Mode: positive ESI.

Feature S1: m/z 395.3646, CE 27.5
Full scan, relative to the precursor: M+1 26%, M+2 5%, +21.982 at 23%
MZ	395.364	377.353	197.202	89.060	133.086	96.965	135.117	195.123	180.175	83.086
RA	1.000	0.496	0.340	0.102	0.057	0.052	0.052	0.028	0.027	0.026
annotation	C24H47N2O2+ (precursor)	C24H45N2O+ (H2O lost)	C12H25N2+	-	-	-	-	-	C12H22N+	C6H11+
Annotation: Best ion formula, uncertain: C24H47N2O2+. Estimated probability 0.78. Eluted at 13.2 min.
Candidates for C24H46N2O2 [M+H]+, with the chance of each: 1,14-diazacyclohexacosane-2,15-dione, O=C1CCCCCCCCCCCNC(=O)CCCCCCCCCCCN1: 0.35; none of these: 0.65

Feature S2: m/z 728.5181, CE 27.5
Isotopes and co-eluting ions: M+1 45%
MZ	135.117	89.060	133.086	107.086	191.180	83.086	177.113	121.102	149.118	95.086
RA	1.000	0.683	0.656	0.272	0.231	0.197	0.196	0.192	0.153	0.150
annotation	-	C4H9O2+	C6H13O3+	C8H11+	C14H23+	C6H11+	C8H17O4+	-	-	C7H11+
Annotation: Best ion formula, uncertain: C36H74NO13+. This spectrum alone may not be enough to confirm it. Estimated probability 0.79. Eluted at 13.2 min.
Candidates for C36H70O13 [M+NH4]+, with the chance of each: CCCCCCCCCC(=O)OCCOCCOCCOCCOCCOCCOCCOCCOCCOCCOC(=O)CCCCC: 0.12; CCCCC(CC)C(=O)OCCOCCOCCOCCOCCOCCOCCOCCOCCOCCOC(=O)C(CC)CCCC: 0.08; CCCCCCCC(=O)OCCOCCOCCOCCOCCOCCOCCOCCOCCOCCOC(=O)C(CC)CCCC: 0.04; none of these: 0.76

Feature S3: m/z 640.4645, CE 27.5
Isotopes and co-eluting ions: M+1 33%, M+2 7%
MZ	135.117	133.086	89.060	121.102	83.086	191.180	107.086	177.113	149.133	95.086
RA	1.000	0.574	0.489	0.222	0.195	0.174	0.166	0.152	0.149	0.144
annotation	-	C6H13O3+	C4H9O2+	-	C6H11+	C14H23+	C8H11+	C8H17O4+	-	C7H11+
Annotation: Best ion formula, uncertain: C32H66NO11+. This spectrum alone may not be enough to confirm it. Estimated probability 0.79. Eluted at 13.2 min.

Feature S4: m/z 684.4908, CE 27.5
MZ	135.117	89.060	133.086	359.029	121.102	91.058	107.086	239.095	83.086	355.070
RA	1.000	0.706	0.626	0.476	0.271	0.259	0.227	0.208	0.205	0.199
annotation	-	C4H9O2+	C6H13O3+	-	-	-	C8H11+	C15H13NO2+•	C6H11+	-
Annotation: Best ion formula, uncertain: C34H70NO12+. This spectrum alone may not be enough to confirm it. Estimated probability 0.71. The spectrum may be mixed. Eluted at 13.2 min.

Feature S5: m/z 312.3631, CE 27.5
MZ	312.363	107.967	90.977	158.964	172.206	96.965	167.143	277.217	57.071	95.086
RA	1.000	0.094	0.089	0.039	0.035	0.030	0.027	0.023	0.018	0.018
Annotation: Best ion formula, uncertain: C21H46N+. This spectrum alone may not be enough to confirm it. The spectrum may be mixed. Eluted at 13.2 min.

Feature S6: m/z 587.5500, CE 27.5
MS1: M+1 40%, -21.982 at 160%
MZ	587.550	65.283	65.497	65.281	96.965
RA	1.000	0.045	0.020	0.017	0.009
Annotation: Ion formula C36H72N2NaO2+; adduct and structure open. Another ion of the same compound would help confirm this. Eluted at 13.3 min.

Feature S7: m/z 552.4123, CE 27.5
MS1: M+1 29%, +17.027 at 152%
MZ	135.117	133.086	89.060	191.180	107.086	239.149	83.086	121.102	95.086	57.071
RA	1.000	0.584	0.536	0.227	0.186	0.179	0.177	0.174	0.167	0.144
annotation	-	C6H13O3+	C4H9O2+	C14H23+	C8H11+	C10H23O6+	C6H11+	-	C7H11+	C4H9+
Annotation: Best ion formula, uncertain: C28H58NO9+. Estimated probability 0.64. Eluted at 13.3 min.

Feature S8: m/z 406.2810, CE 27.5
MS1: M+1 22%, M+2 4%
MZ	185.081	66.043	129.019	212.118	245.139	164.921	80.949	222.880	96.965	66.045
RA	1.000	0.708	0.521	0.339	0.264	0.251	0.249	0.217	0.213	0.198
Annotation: Likely formula C20H36O7 ([M+NH4]+, ion C20H40NO7+). Some main peaks are unassigned, so the spectrum may be mixed. Eluted at 13.3 min.

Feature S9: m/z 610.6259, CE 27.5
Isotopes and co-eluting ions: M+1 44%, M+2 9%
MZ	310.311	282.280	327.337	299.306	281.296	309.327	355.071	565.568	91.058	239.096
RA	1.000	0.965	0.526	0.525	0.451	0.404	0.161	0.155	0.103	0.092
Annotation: Formula candidates: C38H80N3O2+ (75% of fragment height). The first would be C38H79N3O2 as [M+H]+. Assuming C38H80N3O2+: fragment formulas: 565.568 C36H73N2O2+, 327.337 C20H43N2O+, 310.311 C20H40NO+, 309.327 C20H41N2+, 299.306 C18H39N2O+, 282.280 C18H36NO+, 281.296 C18H37N2+. Eluted at 13.3 min.

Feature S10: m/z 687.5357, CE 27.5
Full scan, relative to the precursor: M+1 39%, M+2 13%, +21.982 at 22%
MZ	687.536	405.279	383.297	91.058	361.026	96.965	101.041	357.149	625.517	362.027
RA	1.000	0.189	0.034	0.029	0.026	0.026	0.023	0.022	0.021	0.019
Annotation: Best ion formula, uncertain: C41H76KO5+. Another ion of the same compound would help confirm this. Eluted at 13.4 min.

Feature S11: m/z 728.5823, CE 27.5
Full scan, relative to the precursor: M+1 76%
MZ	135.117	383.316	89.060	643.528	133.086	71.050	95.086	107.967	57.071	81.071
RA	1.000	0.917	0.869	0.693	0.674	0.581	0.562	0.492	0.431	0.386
annotation	-	C23H43O4+	-	-	-	C4H7O+	C7H11+	-	C4H9+	C6H9+
Annotation: Best ion formula, uncertain: C45H78NO6+. Eluted at 13.4 min.

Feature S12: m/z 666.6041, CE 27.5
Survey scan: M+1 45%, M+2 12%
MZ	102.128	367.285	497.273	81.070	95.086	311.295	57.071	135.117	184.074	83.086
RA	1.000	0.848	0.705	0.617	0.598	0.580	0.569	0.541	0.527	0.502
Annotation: Low-mass fragments fit 102.128 C6H16N+, 95.086 C7H11+, 83.086 C6H11+, 81.070 C6H9+, 57.071 C4H9+. Eluted at 13.4 min.

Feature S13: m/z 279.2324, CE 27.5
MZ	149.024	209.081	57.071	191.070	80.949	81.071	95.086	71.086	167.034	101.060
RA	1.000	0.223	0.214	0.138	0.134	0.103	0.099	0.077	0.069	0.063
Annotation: Ion formula C18H31O2+; adduct and structure open. A better scan would help confirm this. Some main peaks are unassigned, so the spectrum may be mixed. The spectrum may be mixed. Eluted at 13.4 min.

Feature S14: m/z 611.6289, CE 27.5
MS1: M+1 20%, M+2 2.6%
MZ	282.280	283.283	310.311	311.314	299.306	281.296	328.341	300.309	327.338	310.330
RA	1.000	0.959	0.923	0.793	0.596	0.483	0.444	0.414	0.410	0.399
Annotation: Unassigned. Eluted at 13.4 min.

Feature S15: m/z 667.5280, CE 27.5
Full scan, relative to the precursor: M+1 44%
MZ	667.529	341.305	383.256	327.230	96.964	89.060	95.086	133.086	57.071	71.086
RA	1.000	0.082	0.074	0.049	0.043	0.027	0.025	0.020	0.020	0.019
annotation	C41H72NaO5+ (precursor)	C21H41O3+	-	C20H32NaO2+	-	-	C7H11+	-	C4H9+	C5H11+
Annotation: Likely formula C41H72O5 ([M+Na]+, ion C41H72NaO5+). Estimated probability 0.91. Eluted at 13.4 min.

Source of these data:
Sample origin: Homo sapiens
Instrument: Thermo Q Exactive Orbitrap
Sample: material: adipose tissue; clinical group: healthy; extract: hexane phase (neutral lipids); sample source: Abdominal WAT; chromatography: Reversed phase; Thermo Accucore C18 (150 x 2.1mm,2.6um)
Dataset: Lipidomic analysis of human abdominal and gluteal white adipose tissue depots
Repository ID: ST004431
